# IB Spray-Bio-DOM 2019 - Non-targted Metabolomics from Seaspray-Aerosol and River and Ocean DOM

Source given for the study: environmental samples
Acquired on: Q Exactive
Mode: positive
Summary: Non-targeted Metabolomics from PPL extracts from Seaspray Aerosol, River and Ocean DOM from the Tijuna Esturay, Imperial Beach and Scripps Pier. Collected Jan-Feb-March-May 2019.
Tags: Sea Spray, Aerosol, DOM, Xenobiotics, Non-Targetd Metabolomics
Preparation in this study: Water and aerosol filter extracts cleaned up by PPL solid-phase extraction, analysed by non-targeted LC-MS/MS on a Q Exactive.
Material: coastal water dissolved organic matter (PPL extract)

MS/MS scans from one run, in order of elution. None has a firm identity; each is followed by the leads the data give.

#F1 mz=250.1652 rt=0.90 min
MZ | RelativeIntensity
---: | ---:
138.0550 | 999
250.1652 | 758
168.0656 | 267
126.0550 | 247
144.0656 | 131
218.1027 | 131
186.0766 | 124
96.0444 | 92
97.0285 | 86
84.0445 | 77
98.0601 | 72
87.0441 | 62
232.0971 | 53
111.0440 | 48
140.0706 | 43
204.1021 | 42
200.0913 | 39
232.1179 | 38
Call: Best ion formula, uncertain: C11H24NO5+. Another ion of the same compound would help confirm this.

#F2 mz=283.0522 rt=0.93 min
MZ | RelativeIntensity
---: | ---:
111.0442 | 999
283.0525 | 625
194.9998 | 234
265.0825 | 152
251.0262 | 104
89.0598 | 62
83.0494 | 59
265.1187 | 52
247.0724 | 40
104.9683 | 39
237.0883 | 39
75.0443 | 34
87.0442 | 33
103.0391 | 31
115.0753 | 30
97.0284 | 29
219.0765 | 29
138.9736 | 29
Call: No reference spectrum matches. Ranked ion formulas (unconfirmed): C17H12ClO2+, score 0.30; C16H12O3P+, score 0.08. Mass differences fit CH4O to 251.0262. Fragments with one fitting formula: 89.0598 C4H9O2+, 83.0494 C5H7O+.

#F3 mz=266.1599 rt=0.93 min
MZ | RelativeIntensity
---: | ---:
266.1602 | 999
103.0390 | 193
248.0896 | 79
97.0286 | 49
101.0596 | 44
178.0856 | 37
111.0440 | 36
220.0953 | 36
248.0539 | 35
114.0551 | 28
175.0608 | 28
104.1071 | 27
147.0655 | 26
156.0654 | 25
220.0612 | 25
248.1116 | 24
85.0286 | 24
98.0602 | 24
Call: Best ion formula, uncertain: C11H24NO6+. This spectrum alone may not be enough to confirm it. Estimated probability 0.67.
Peak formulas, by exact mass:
  85.0286 C4H5O2+
  97.0286 C5H5O2+
  98.0602 C5H8NO+
  101.0596 C5H9O2+
  103.0390 C4H7O3+
  104.1071 C5H14NO+
  111.0440 C6H7O2+
  114.0551 C5H8NO2+
  147.0655 C6H11O4+
  178.0856 C10H12NO2+ (CH12O4 lost)
  266.1602 C11H24NO6+ precursor

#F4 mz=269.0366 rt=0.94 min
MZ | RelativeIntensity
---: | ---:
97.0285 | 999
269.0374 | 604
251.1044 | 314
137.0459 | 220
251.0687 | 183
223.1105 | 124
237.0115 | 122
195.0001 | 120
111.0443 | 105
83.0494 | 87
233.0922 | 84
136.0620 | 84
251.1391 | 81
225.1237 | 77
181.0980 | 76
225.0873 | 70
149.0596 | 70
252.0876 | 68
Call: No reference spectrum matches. No formula scored well. Mass differences fit CH4O to 237.0115.

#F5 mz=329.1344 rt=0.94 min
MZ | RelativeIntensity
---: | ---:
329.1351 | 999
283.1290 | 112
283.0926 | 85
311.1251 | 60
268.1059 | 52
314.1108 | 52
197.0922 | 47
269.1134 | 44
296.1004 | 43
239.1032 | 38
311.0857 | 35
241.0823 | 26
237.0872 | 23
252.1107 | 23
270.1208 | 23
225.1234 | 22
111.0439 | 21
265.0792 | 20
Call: [M+H]+ of C14H20N2O7; best candidate, uncertain: CC=C(NC1=C(OC)C(=NCC(=O)O)CC(O)(CO)C1)C(=O)O. Likely class: Carboxylic acids and derivatives. Estimated probability 0.53.
Peak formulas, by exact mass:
  111.0439 C6H7O2+
  197.0922 C9H13N2O3+
  225.1234 C11H17N2O3+
  237.0872 C11H13N2O4+ (C3H8O3 lost)
  239.1032 C11H15N2O4+ (C3H6O3 lost)
  241.0823 C10H13N2O5+ (C4H8O2 lost)
  252.1107 C12H16N2O4+•
  268.1059 C12H16N2O5+•
  269.1134 C12H17N2O5+ (C2H4O2 lost)
  270.1208 C12H18N2O5+•
  283.0926 C12H15N2O6+ (C2H6O lost)
  283.1290 C13H19N2O5+ (CH2O2 lost)
  296.1004 C13H16N2O6+•
  314.1108 C13H18N2O7+•
  329.1351 C14H21N2O7+ precursor
Possible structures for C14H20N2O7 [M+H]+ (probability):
  0.53 CC=C(NC1=C(OC)C(=NCC(=O)O)CC(O)(CO)C1)C(=O)O
  0.09 COC1=C(NCC(=O)O)CC(=CO)C=C1NC(C(=O)O)C(C)O
  0.38 something else

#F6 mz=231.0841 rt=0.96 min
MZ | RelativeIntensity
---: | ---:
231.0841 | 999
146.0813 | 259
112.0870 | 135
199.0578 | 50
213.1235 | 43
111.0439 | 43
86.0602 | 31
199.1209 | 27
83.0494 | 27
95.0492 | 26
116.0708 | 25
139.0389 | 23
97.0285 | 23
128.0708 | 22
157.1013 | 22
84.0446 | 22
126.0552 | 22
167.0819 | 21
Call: Likely formula C8H16O6 ([M+Na]+, ion C8H16NaO6+).

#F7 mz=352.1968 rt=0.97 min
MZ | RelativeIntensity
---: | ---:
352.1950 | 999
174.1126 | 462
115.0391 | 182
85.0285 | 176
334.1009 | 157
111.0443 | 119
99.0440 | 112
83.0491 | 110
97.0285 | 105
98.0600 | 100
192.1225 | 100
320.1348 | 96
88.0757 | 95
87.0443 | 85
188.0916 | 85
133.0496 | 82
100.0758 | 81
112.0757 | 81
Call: Likely formula C15H29NO8 ([M+H]+, ion C15H30NO8+). A better scan would help confirm this. Estimated probability 0.91.
Peak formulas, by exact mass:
  83.0491 C5H7O+
  85.0285 C4H5O2+
  87.0443 C4H7O2+
  88.0757 C4H10NO+
  97.0285 C5H5O2+
  98.0600 C5H8NO+
  99.0440 C5H7O2+
  100.0758 C5H10NO+
  111.0443 C6H7O2+
  112.0757 C6H10NO+
  115.0391 C5H7O3+
  133.0496 C5H9O4+
  174.1126 C8H16NO3+
  188.0916 C8H14NO4+
  192.1225 C8H18NO4+
  352.1950 C15H30NO8+ precursor

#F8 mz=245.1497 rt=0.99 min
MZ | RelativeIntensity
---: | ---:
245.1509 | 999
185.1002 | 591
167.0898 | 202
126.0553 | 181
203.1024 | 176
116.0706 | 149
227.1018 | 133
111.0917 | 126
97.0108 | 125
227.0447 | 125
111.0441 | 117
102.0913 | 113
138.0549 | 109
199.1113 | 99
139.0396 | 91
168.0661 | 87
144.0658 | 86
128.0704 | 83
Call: Best ion formula, uncertain: C11H21N2O4+. Another ion of the same compound would help confirm this. Estimated probability 0.78.
Peak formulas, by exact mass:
  102.0913 C5H12NO+
  111.0441 C6H7O2+
  111.0917 C6H11N2+
  116.0706 C5H10NO2+
  126.0553 C6H8NO2+
  128.0704 C6H10NO2+
  144.0658 C6H10NO3+
  168.0661 C8H10NO3+ (C3H11NO lost)
  203.1024 C8H15N2O4+ (C3H6 lost)
  245.1509 C11H21N2O4+ precursor

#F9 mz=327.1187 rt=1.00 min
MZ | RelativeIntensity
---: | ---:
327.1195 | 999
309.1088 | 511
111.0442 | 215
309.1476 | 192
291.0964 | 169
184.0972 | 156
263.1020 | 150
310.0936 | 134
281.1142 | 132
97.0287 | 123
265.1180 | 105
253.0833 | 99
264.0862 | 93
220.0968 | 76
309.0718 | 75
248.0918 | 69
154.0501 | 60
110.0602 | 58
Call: Likely formula C14H18N2O7 ([M+H]+, ion C14H19N2O7+). Estimated probability 0.73.
Peak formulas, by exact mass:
  97.0287 C5H5O2+
  110.0602 C6H8NO+
  111.0442 C6H7O2+
  154.0501 C7H8NO3+
  184.0972 C9H14NO3+
  220.0968 C12H14NO3+
  248.0918 C13H14NO4+ (CH5NO3 lost)
  263.1020 C13H15N2O4+ (CH2O2 + H2O lost)
  264.0862 C13H14NO5+ (CH5NO2 lost)
  265.1180 C13H17N2O4+ (CH2O3 lost)
  281.1142 C13H17N2O5+ (CH2O2 lost)
  309.1088 C14H17N2O6+ (H2O lost)
  327.1195 C14H19N2O7+ precursor

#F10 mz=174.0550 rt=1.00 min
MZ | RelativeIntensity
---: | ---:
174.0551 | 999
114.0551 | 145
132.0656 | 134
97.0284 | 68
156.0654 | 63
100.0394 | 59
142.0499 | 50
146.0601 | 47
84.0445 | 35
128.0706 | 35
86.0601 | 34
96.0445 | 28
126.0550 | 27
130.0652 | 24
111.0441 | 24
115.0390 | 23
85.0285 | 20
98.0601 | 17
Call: Likely formula C10H7NO2 ([M+H]+, ion C10H8NO2+).

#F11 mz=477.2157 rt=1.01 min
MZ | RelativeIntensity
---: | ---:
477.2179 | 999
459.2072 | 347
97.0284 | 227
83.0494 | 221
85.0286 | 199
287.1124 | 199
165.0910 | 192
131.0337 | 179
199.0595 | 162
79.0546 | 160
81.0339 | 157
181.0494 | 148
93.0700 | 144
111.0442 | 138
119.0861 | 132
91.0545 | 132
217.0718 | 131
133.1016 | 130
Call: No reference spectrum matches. Ranked ion formulas (unconfirmed): C17H34N4NaO10+, score 0.09; C23H33N4O5S+, score 0.09. Fragments with one fitting formula: 133.1016 C10H13+, 131.0337 C5H7O4+, 119.0861 C9H11+, 111.0442 C6H7O2+, 97.0284 C5H5O2+, 93.0700 C7H9+, 91.0545 C7H7+, 85.0286 C4H5O2+, 83.0494 C5H7O+, 81.0339 C5H5O+, 79.0546 C6H7+. Often a marker: 91.0545 (benzyl or tropylium); isomers are possible.

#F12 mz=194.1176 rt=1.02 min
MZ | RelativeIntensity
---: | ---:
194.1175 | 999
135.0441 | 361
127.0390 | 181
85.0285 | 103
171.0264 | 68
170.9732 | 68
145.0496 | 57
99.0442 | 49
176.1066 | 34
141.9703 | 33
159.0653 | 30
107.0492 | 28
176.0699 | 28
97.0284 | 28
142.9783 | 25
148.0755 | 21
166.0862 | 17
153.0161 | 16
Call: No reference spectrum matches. No formula scored well. Mass differences fit C3H9N to 135.0441. Fragments with one fitting formula: 107.0492 C7H7O+, 99.0442 C5H7O2+, 97.0284 C5H5O2+, 85.0285 C4H5O2+.

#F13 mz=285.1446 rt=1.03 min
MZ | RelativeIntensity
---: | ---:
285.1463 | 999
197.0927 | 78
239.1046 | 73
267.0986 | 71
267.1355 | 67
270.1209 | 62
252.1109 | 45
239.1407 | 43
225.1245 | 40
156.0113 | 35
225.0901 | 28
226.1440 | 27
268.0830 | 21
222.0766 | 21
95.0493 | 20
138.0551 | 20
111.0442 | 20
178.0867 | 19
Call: C13H20N2O5, seen as [M+H]+; assigned to Palythene, CC=CNC1=C(OC)C(=NCC(=O)O)CC(O)(CO)C1. A better scan would help confirm this. Estimated probability 0.92.
Peak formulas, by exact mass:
  95.0493 C6H7O+
  111.0442 C6H7O2+
  138.0551 C7H8NO2+
  178.0867 C10H12NO2+
  197.0927 C9H13N2O3+ (C4H8O2 lost)
  222.0766 C11H12NO4+ (C2H9NO lost)
  225.1245 C11H17N2O3+ (C2H4O2 lost)
  226.1440 C12H20NO3+ (CHNO2 lost)
  252.1109 C12H16N2O4+•
  270.1209 C12H18N2O5+•
  285.1463 C13H21N2O5+ precursor
Possible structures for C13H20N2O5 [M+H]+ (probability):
  0.92 Palythene, CC=CNC1=C(OC)C(=NCC(=O)O)CC(O)(CO)C1
  0.08 something else

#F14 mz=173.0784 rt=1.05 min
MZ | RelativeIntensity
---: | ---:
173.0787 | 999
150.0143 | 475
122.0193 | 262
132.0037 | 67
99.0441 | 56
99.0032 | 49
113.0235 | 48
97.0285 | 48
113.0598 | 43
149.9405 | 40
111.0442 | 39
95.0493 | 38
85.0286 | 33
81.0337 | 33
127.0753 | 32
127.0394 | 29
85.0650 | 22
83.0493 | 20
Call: Best ion formula, uncertain: C6H14NaO4+.

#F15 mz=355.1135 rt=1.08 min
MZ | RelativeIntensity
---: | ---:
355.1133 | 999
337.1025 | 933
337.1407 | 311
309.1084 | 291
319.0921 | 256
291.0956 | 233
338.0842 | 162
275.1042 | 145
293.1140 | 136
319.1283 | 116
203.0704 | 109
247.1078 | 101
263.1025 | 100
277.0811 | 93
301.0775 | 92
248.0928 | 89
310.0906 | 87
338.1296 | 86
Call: Likely formula C15H18N2O8 ([M+H]+, ion C15H19N2O8+). Estimated probability 0.85.
Peak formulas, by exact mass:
  203.0704 C12H11O3+
  247.1078 C13H15N2O3+
  248.0928 C13H14NO4+
  263.1025 C13H15N2O4+ (C2H4O4 lost)
  277.0811 C13H13N2O5+ (C2H6O3 lost)
  291.0956 C11H17NO8+•
  293.1140 C14H17N2O5+ (CH2O3 lost)
  309.1084 C14H17N2O6+ (CH2O2 lost)
  319.0921 C15H15N2O6+ (2 H2O lost)
  337.1025 C15H17N2O7+ (H2O lost)
  355.1133 C15H19N2O8+ precursor

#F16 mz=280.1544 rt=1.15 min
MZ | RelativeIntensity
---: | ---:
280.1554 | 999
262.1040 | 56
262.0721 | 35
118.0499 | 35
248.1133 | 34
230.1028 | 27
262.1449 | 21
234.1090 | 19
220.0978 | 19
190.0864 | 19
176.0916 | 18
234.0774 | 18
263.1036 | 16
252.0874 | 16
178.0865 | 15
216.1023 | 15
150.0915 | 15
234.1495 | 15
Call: Best ion formula, uncertain: C15H22NO4+. Estimated probability 0.81.
Peak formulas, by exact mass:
  118.0499 C4H8NO3+
  150.0915 C9H12NO+
  176.0916 C7H14NO4+
  178.0865 C10H12NO2+
  190.0864 C11H12NO2+ (C4H10O2 lost)
  216.1023 C13H14NO2+ (C2H8O2 lost)
  220.0978 C12H14NO3+ (C3H8O lost)
  234.1495 C14H20NO2+ (CH2O2 lost)
  262.1449 C15H20NO3+ (H2O lost)
  280.1554 C15H22NO4+ precursor

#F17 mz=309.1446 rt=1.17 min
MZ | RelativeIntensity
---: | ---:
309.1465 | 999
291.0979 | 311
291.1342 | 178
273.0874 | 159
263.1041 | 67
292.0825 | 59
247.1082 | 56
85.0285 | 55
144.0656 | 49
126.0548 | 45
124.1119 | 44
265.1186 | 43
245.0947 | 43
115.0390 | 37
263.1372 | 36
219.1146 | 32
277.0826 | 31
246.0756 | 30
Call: The ion is C15H21N2O5+. May be an in-source fragment.

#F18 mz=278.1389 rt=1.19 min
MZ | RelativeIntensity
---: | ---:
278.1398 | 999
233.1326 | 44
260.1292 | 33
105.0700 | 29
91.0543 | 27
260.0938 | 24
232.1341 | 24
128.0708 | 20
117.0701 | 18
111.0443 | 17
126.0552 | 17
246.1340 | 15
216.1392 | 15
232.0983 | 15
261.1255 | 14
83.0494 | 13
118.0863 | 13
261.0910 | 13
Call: Best ion formula, uncertain: C15H20NO4+. Estimated probability 0.82.
Peak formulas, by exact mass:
  83.0494 C5H7O+
  91.0543 C7H7+
  105.0700 C8H9+
  111.0443 C6H7O2+
  117.0701 C9H9+
  118.0863 C5H12NO2+
  126.0552 C6H8NO2+
  128.0708 C6H10NO2+
  216.1392 C14H18NO+ (CH2O3 lost)
  232.1341 C14H18NO2+ (CH2O2 lost)
  260.1292 C15H18NO3+ (H2O lost)
  278.1398 C15H20NO4+ precursor

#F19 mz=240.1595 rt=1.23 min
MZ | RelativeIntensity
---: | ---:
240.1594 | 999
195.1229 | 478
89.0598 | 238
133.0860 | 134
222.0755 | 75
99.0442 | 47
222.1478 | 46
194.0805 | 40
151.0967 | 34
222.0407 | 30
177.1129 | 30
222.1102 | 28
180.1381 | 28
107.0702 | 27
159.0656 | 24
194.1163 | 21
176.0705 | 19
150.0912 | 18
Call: Best ion formula, uncertain: C13H22NO3+. A better scan would help confirm this.

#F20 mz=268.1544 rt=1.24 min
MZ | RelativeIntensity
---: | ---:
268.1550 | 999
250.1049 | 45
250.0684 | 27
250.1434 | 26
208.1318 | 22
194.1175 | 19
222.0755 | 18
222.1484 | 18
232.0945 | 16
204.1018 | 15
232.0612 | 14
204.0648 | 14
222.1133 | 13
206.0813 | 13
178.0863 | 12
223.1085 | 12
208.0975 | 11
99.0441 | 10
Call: The ion is C14H22NO4+. Another ion of the same compound would help confirm this. Estimated probability 0.97.
Peak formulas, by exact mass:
  99.0441 C5H7O2+
  178.0863 C10H12NO2+ (C4H10O2 lost)
  194.1175 C11H16NO2+ (C3H6O2 lost)
  204.1018 C12H14NO2+ (C2H8O2 lost)
  206.0813 C11H12NO3+ (C3H10O lost)
  208.0975 C11H14NO3+ (C3H8O lost)
  222.1133 C12H16NO3+ (C2H6O lost)
  222.1484 C13H20NO2+ (CH2O2 lost)
  250.1434 C14H20NO3+ (H2O lost)
  268.1550 C14H22NO4+ precursor

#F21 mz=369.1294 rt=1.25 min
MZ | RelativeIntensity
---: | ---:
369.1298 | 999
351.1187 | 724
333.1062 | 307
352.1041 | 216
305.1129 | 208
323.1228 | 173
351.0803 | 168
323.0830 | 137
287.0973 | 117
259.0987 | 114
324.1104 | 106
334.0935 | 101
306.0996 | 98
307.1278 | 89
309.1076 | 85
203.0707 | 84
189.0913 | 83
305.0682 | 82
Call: The ion is C16H21N2O8+. A better scan would help confirm this.

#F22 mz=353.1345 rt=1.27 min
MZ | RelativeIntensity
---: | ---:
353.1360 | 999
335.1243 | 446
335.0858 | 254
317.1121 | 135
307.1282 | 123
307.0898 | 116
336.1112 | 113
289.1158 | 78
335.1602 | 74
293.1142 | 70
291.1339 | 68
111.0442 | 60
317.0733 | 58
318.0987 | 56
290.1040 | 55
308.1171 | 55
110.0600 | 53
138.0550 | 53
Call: Best ion formula, uncertain: C16H21N2O7+. Estimated probability 0.60.
Peak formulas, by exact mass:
  110.0600 C6H8NO+
  111.0442 C6H7O2+
  138.0550 C7H8NO2+
  289.1158 C12H19NO7+•
  291.1339 C15H19N2O4+ (CH2O3 lost)
  293.1142 C14H17N2O5+ (C2H4O2 lost)
  307.1282 C15H19N2O5+ (CH2O2 lost)
  335.1243 C16H19N2O6+ (H2O lost)
  353.1360 C16H21N2O7+ precursor

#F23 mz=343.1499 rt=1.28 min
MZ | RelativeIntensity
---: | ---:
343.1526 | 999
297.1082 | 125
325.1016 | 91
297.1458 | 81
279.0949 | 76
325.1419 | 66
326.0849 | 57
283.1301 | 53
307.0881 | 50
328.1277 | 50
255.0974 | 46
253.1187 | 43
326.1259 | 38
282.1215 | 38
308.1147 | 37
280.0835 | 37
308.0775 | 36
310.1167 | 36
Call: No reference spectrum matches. No formula scored well. Mass differences fit CH2O2 to 297.1458, C2H6O to 297.1082, C2H4O2 to 283.1301.

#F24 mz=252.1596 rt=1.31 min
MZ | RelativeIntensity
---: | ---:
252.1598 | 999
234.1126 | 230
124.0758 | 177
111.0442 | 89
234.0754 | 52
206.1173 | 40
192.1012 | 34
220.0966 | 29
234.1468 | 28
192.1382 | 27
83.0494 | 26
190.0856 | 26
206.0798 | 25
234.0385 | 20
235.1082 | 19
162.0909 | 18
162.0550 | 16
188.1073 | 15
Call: Best ion formula, uncertain: C14H22NO3+. Estimated probability 0.69.
Peak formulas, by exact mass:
  83.0494 C5H7O+
  111.0442 C6H7O2+
  124.0758 C7H10NO+
  162.0909 C10H12NO+ (C4H10O2 lost)
  188.1073 C12H14NO+ (C2H8O2 lost)
  190.0856 C11H12NO2+ (C3H10O lost)
  192.1012 C11H14NO2+ (C3H8O lost)
  192.1382 C12H18NO+ (C2H4O2 lost)
  206.1173 C12H16NO2+ (C2H6O lost)
  252.1598 C14H22NO3+ precursor

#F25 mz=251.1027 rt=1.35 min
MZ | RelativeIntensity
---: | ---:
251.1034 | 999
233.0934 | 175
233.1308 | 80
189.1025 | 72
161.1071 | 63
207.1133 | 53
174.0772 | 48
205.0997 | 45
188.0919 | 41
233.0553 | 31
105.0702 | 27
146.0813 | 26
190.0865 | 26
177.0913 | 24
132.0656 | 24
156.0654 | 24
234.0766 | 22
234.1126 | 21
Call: The ion is C12H15N2O4+. Estimated probability 0.99.
Peak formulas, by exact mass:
  105.0702 C8H9+
  132.0656 C5H10NO3+
  146.0813 C6H12NO3+
  156.0654 C7H10NO3+ (C5H5NO lost)
  161.1071 C10H13N2+ (C2H2O4 lost)
  174.0772 C7H12NO4+ (C5H3N lost)
  177.0913 C11H13O2+ (CH2N2O2 lost)
  189.1025 C11H13N2O+ (CH2O3 lost)
  190.0865 C11H12NO2+ (CH3NO2 lost)
  207.1133 C11H15N2O2+ (CO2 lost)
  234.0766 C12H12NO4+ (NH3 lost)
  251.1034 C12H15N2O4+ precursor
